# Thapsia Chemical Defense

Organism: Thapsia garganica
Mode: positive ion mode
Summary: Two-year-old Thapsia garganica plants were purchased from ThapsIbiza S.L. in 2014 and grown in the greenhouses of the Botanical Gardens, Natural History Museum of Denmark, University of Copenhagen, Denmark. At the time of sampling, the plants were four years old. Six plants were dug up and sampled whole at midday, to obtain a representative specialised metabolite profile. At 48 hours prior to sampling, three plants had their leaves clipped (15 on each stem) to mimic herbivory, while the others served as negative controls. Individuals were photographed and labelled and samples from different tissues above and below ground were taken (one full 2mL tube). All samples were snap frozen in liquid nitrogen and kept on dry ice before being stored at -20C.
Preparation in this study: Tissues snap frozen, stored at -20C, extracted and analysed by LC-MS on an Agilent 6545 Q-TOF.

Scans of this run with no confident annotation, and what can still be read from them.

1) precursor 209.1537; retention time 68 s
151.0393 (35), 143.9694 (8), 133.0996 (7, C10H13+ (C3H8O2 lost)), 128.0579 (10), 123.0425 (29, C7H7O2+ (C6H14 lost)), 121.0642 (36, C8H9O+ (C5H12O lost)), 115.0541 (27), 107.0850 (16, C8H11+), 105.0691 (25, C8H9+), 95.0837 (36), 95.0492 (36, C6H7O+), 92.0805 (5), 92.0596 (29), 91.0543 (60, C7H7+), 85.9792 (4), 85.9619 (24), 85.0639 (15, C5H9O+), 84.0854 (4), 82.9976 (30), 81.0699 (38, C6H9+), 80.0523 (35), 77.0729 (5), 77.0374 (100, C6H5+), 69.0336 (15, C4H5O+), 67.0534 (23, C5H7+), 55.0539 (42, C4H7+), 53.0511 (7), 53.0376 (34, C4H5+), 43.0174 (78, C2H3O+), 41.0381 (40, C3H5+), 40.9701 (15)
Result: Likely formula C13H20O2 ([M+H]+, ion C13H21O2+). (p = 0.85).
Structure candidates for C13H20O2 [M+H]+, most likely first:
  CC(=O)C=CC12OC1(C)CCCC2(C)C: 17%
  something else: 83%

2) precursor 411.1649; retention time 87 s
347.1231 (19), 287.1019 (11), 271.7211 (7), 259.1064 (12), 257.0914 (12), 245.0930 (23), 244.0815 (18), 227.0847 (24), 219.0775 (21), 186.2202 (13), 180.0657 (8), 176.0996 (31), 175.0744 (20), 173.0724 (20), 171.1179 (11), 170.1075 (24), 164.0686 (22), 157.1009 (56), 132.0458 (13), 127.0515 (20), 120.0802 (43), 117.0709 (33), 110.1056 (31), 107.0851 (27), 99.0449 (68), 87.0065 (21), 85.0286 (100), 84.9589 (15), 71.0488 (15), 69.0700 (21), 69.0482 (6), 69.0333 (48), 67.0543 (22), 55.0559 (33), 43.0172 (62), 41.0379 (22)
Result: Low-mass fragments fit 157.1009 C12H13+, 120.0802 C8H10N+, 107.0851 C8H11+, 99.0449 C5H7O2+, 87.0065 C3H3O3+, 85.0286 C4H5O2+, 69.0700 C5H9+, 67.0543 C5H7+, 43.0172 C2H3O+, 41.0379 C3H5+. Often a marker: 120.0802 (phenylalanine immonium); isomers are possible. Formula: undetermined. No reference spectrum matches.

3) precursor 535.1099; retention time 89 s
535.1088 (100, C24H23O14+ precursor), 491.1205 (4, C23H23O12+ (CO2 lost)), 449.1069 (5, C21H21O11+ (C3H2O3 lost)), 288.0572 (2), 287.2208 (3), 287.0552 (47, C15H11O6+), 269.2114 (4)
Result: Likely formula C24H22O14 ([M+H]+, ion C24H23O14+). A better scan would help confirm this. (p = 0.80).
Structure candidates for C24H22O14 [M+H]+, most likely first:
  Luteolin 7-O-(6''-malonylglucoside), O=C(O)CC(=O)OCC1OC(Oc2cc(O)c3c(=O)cc(-c4ccc(O)c(O)c4)oc3c2)C(O)C(O)C1O: 30%
  something else: 70%

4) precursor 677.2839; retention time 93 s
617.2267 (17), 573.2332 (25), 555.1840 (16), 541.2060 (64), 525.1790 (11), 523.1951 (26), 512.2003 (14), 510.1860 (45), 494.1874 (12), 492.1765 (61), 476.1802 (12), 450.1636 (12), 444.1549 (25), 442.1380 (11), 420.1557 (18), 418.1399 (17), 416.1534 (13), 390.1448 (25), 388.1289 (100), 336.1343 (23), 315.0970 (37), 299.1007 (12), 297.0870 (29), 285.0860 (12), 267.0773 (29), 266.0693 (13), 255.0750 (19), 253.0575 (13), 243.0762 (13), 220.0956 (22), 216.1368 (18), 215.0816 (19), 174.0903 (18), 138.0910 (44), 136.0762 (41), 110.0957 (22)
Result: Low-mass fragments fit 136.0762 C8H10NO+, 110.0957 C7H12N+. Often a marker: 136.0762 (tyrosine immonium); isomers are possible. Formula: undetermined. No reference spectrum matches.

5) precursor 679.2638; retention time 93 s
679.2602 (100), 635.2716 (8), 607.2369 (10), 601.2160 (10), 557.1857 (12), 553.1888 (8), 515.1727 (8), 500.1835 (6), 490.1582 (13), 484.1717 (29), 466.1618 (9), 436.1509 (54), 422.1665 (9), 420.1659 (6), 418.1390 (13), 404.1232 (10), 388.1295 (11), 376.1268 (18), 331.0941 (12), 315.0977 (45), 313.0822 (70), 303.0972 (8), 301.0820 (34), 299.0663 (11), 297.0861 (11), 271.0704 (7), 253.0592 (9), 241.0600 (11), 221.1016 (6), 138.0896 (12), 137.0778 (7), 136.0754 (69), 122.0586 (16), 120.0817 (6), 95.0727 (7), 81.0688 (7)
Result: Precursor loses CO2 to 635.2716, C6H6 to 601.2160. Formula: undetermined. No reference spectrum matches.

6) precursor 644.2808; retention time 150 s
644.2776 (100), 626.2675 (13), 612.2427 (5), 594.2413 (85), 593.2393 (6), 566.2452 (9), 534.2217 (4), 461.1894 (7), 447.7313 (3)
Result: Tentative composition C35H39N4O8+. The selected precursor is its M+1 isotope peak. (p = 0.77)

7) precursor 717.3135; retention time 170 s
717.3109 (100, C38H45N4O10+ precursor), 699.2648 (10), 686.2619 (3), 685.2856 (48, C37H41N4O9+ (CH4O lost)), 668.2730 (4), 667.2756 (39, C37H39N4O8+ (CH6O2 lost)), 667.2391 (15), 654.2625 (4), 653.2595 (35, C36H37N4O8+ (C2H8O2 lost)), 638.7466 (3), 636.2556 (11), 635.2496 (56, C36H35N4O7+ (C2H10O3 lost)), 626.2394 (3, C36H36NO9+ (C2H9N3O lost)), 625.2612 (5), 621.2289 (4), 609.2654 (3), 588.1885 (3), 580.2682 (10, C36H38NO6+), 576.5033 (3), 567.2565 (3), 566.2464 (4), 552.2256 (8, C36H30N3O3+), 546.2928 (4, C32H40N3O5+), 546.1873 (7, C29H28N3O8+), 539.2289 (4), 527.1581 (3, C28H23N4O7+), 520.2067 (7), 506.2428 (3), 502.1936 (4, C28H28N3O6+), 448.2177 (3, C20H34NO10+), 404.1565 (4), 338.1626 (3, C23H20N3+), 312.1100 (3), 281.1287 (5, C17H17N2O2+), 256.1176 (3, C12H18NO5+), 191.1412 (3)
Result: Tentative composition C38H45N4O10+. Class: Tetrapyrroles and derivatives. (p = 0.68)

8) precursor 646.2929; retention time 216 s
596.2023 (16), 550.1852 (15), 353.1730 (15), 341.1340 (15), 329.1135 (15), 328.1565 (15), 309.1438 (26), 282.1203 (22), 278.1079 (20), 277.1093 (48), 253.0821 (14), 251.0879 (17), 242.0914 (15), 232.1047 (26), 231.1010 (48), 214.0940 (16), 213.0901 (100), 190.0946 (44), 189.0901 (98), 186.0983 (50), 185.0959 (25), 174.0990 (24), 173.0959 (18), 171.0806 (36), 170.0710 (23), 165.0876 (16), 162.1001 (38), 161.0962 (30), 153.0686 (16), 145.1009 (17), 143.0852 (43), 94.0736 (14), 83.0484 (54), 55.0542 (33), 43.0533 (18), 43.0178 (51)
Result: Low-mass fragments fit 145.1009 C11H13+, 143.0852 C11H11+, 55.0542 C4H7+, 43.0533 C3H7+, 43.0178 C2H3O+. Formula: undetermined. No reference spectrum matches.
